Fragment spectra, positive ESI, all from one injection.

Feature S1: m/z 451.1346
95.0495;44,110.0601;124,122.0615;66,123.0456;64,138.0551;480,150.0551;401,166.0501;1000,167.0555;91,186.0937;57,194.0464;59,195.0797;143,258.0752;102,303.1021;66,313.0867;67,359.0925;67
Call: C20H23N2O10+; most likely C10H11NO5 as [2M+H]+. No structure assigned. This ion alone may not settle the call. Estimated probability 0.72. Retention 1.5 min.
Assigned peaks: 95.0495: C6H7O+; 110.0601: C6H8NO+; 138.0551: C7H8NO2+; 150.0551: C8H8NO2+; 166.0501: C8H8NO3+; 195.0797: C14H11O+; 258.0752: C14H12NO4+; 313.0867: C9H17N2O10+

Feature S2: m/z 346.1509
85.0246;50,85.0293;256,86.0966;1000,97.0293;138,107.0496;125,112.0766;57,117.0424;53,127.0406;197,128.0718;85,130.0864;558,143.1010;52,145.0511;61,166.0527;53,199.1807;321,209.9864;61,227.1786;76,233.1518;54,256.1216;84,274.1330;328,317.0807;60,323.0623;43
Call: Ion formula C15H24NO8+; adduct and structure open. This scan alone may not settle the call. Estimated probability 0.94. Retention 1.5 min.
Assigned peaks: 85.0293: C4H5O2+; 97.0293: C5H5O2+; 107.0496: C7H7O+

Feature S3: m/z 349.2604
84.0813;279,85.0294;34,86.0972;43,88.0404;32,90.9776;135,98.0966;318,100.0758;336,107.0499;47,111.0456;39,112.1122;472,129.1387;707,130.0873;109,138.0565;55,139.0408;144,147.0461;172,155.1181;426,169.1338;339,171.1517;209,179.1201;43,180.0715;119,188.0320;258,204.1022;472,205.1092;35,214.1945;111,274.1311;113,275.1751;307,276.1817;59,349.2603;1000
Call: Best ion formula, uncertain: C19H33N4O2+. Estimated probability 0.61. Retention 1.5 min.
Structure candidates for C19H32N4O2 [M+H]+, most likely first: 8-(4-hydroxyphenyl)-1,5,9,13-tetrazacycloheptadecan-6-one, OC1=NCCCNCCCCNCCCNC(c2ccc(O)cc2)C1 (in silico) (0.09); 8-(3-hydroxyphenyl)-1,5,9,13-tetrazacycloheptadecan-6-one, O=C1CC(c2cccc(O)c2)NCCCNCCCCNCCCN1 (0.04); NCCCNCCCCNCCCNC(=O)C=Cc1ccc(O)cc1 (in silico) (0.03); not listed (0.84)
Assigned peaks: 84.0813: C5H10N+; 85.0294: C4H5O2+; 86.0972: C5H12N+; 88.0404: C3H6NO2+; 98.0966: C6H12N+; 100.0758: C5H10NO+; 107.0499: C7H7O+; 112.1122: C7H14N+; 129.1387: C7H17N2+; 130.0873: C6H12NO2+; 155.1181: C8H15N2O+; 169.1338: C9H17N2O+; 204.1022: C12H14NO2+; 205.1092: C10H13N4O+; 275.1751: C16H23N2O2+ (loss of C3H10N2); 349.2603: C19H33N4O2+ (precursor)

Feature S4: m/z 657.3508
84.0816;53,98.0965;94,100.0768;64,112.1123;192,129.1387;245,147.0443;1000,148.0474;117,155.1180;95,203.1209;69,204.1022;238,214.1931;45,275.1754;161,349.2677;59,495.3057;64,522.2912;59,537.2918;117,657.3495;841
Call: Best ion formula, uncertain: C34H49N4O9+. Estimated probability 0.74. Retention 1.4 min.
Structure candidates for C34H48N4O9 [M+H]+, most likely first: O=C1CC(c2ccc(O)cc2)NCCCNCCCCN(C(=O)C=Cc2ccc(OC3OC(CO)C(O)C(O)C3O)cc2)CCCN1 (in silico) (0.11); O=C1CC(c2ccc(OC3OC(CO)C(O)C(O)C3O)cc2)NCCCNCCCCN(C(=O)C=Cc2ccc(O)cc2)CCCN1 (in silico) (0.03); not listed (0.86)
Assigned peaks: 84.0816: C5H10N+; 98.0965: C6H12N+; 100.0768: C5H10NO+; 112.1123: C7H14N+; 129.1387: C7H17N2+; 147.0443: C9H7O2+; 155.1180: C8H15N2O+; 204.1022: C12H14NO2+; 275.1754: C16H23N2O2+; 349.2677: C17H37N2O5+; 537.2918: C26H41N4O8+; 657.3495: C34H49N4O9+ (precursor)

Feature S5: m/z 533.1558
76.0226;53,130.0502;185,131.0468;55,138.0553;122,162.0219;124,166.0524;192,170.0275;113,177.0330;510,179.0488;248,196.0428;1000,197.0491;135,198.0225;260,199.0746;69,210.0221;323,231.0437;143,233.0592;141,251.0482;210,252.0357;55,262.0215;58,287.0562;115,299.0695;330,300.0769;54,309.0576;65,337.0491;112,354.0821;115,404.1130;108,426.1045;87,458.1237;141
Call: C20H29N4O11S+; most likely C20H28N4O11S as [M+H]+. No structure assigned. Class: Carboxylic acids and derivatives. Estimated probability 0.80. Retention 1.5 min.
Assigned peaks: 76.0226: C2H6NS+; 130.0502: C5H8NO3+; 138.0553: C7H8NO2+; 162.0219: C5H8NO3S+; 170.0275: C7H8NO2S+; 196.0428: C9H10NO2S+; 198.0225: C8H8NO3S+; 210.0221: C9H8NO3S+; 252.0357: C7H10NO9+; 299.0695: C12H15N2O5S+; 337.0491: C14H13N2O6S+; 404.1130: C15H22N3O8S+; 458.1237: C18H24N3O9S+ (loss of C2H5NO2)

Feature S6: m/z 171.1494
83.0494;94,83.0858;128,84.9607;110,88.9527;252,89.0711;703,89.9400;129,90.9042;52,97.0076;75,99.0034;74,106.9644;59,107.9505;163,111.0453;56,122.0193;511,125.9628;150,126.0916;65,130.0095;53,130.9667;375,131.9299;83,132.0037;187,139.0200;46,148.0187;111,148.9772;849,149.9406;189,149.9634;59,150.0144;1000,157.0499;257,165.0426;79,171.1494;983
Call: Best ion formula, uncertain: C9H19N2O+. Possibly formed in the source. Much of the strong signal is not assigned to this ion. Retention 1.5 min.

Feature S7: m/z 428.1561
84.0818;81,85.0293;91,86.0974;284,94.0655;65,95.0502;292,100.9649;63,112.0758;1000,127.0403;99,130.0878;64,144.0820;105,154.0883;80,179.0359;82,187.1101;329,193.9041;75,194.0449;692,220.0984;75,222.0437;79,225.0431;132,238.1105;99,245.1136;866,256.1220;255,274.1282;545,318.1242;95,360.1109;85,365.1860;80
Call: Fragments with one fitting formula: 95.0502 C6H7O+, 94.0655 C6H8N+, 86.0974 C5H12N+, 85.0293 C4H5O2+, 84.0818 C5H10N+. Often a marker: 86.0974 (leucine or isoleucine immonium); isomers are possible. Retention 1.5 min.

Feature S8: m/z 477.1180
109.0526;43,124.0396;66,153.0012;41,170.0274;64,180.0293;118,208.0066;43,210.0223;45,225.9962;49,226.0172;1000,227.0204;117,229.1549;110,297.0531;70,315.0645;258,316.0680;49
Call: C18H25N2O11S+; most likely C18H24N2O11S as [M+H]+. No structure assigned. Estimated probability 0.73. Retention 1.5 min.
Assigned peaks: 124.0396: C6H6NO2+; 153.0012: C7H5O2S+; 170.0274: C7H8NO2S+; 180.0293: C8H6NO4+; 208.0066: C9H6NO3S+; 210.0223: C9H8NO3S+; 226.0172: C9H8NO4S+; 229.1549: C11H21N2O3+; 297.0531: C12H13N2O5S+; 315.0645: C12H15N2O6S+

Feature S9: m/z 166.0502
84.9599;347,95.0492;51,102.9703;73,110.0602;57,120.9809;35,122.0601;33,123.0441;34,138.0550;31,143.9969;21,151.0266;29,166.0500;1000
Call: Likely calcium adduct ion: CaC2H12N3O3+. Estimated probability 0.59. Retention 1.5 min.

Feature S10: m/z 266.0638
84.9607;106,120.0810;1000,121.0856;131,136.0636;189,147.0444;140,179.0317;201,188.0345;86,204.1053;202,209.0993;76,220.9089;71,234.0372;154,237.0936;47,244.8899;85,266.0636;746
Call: Precursor loses CH4O to 234.0372. Tentative formulas, best first: C10H13NNaO6+, score 0.17. Retention 1.5 min.

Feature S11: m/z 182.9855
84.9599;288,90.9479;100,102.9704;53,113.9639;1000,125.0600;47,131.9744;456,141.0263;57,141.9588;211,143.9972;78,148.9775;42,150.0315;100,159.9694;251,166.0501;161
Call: Reads as inorganic or metal-containing ion. Estimated probability 0.80. Retention 1.5 min.

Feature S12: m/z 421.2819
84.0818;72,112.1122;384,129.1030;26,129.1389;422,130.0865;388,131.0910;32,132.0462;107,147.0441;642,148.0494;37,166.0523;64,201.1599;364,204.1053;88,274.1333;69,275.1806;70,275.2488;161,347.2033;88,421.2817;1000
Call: C22H37N4O4+; most likely C22H36N4O4 as [M+H]+. No structure assigned. Estimated probability 0.88. Retention 1.5 min.
Assigned peaks: 84.0818: C5H10N+; 112.1122: C7H14N+; 129.1030: C6H13N2O+; 129.1389: C7H17N2+; 130.0865: C6H12NO2+; 147.0441: C9H7O2+; 166.0523: C11H6N2+•; 201.1599: C10H21N2O2+; 275.2488: C18H31N2+; 421.2817: C22H37N4O4+ (precursor)

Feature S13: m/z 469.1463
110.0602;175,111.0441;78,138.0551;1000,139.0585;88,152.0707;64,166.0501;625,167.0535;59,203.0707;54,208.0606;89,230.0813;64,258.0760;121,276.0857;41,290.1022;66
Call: Reads as metal adduct ion. Estimated probability 0.52. Retention 1.5 min.

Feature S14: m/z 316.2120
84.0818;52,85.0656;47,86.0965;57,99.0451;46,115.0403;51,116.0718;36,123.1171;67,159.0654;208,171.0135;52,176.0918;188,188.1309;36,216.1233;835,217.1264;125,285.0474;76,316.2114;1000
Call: [M+H]+ of C16H29NO5; best candidate, uncertain: COC(=O)CCC(=O)OCCN1C(C)(C)CC(O)CC1(C)C. Estimated probability 0.63. Retention 1.5 min.
Structure candidates for C16H29NO5 [M+H]+, most likely first: COC(=O)CCC(=O)OCCN1C(C)(C)CC(O)CC1(C)C (0.63); C=C(CC(=O)OC)OOCCN1C(C)(C)CC(O)CC1(C)C (0.06); COC(=O)CCC(=O)OCCN1C(C)(C)CCC(O)C1(C)C (0.03); not listed (0.28)
Assigned peaks: 84.0818: C5H10N+; 85.0656: C5H9O+; 86.0965: C5H12N+; 99.0451: C5H7O2+; 123.1171: C9H15+; 159.0654: C7H11O4+; 176.0918: C7H14NO4+; 216.1233: C10H18NO4+; 316.2114: C16H30NO5+ (precursor)

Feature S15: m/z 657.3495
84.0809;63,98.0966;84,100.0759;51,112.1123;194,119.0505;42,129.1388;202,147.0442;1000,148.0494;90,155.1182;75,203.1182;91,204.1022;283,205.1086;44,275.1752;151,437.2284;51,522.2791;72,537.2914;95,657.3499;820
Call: Best ion formula, uncertain: C34H49N4O9+. Estimated probability 0.74. Retention 1.5 min.
Structure candidates for C34H48N4O9 [M+H]+, most likely first: O=C1CC(c2ccc(O)cc2)NCCCNCCCCN(C(=O)C=Cc2ccc(OC3OC(CO)C(O)C(O)C3O)cc2)CCCN1 (in silico) (0.11); O=C1CC(c2ccc(OC3OC(CO)C(O)C(O)C3O)cc2)NCCCNCCCCN(C(=O)C=Cc2ccc(O)cc2)CCCN1 (in silico) (0.03); not listed (0.86)
Assigned peaks: 84.0809: C5H10N+; 98.0966: C6H12N+; 100.0759: C5H10NO+; 112.1123: C7H14N+; 129.1388: C7H17N2+; 147.0442: C9H7O2+; 155.1182: C8H15N2O+; 203.1182: C12H15N2O+; 204.1022: C12H14NO2+; 205.1086: C10H13N4O+; 275.1752: C16H23N2O2+; 437.2284: C22H33N2O7+; 522.2791: C26H40N3O8+; 537.2914: C26H41N4O8+; 657.3499: C34H49N4O9+ (precursor)

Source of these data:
Source: Zea mays
MS platform: Q-Exactive
Preparation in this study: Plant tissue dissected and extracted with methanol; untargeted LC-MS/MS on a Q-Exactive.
Material: corn plant tissue
Extract: methanol
Treatment: untreated control
Data set: Corn-Bacillus Interaction V
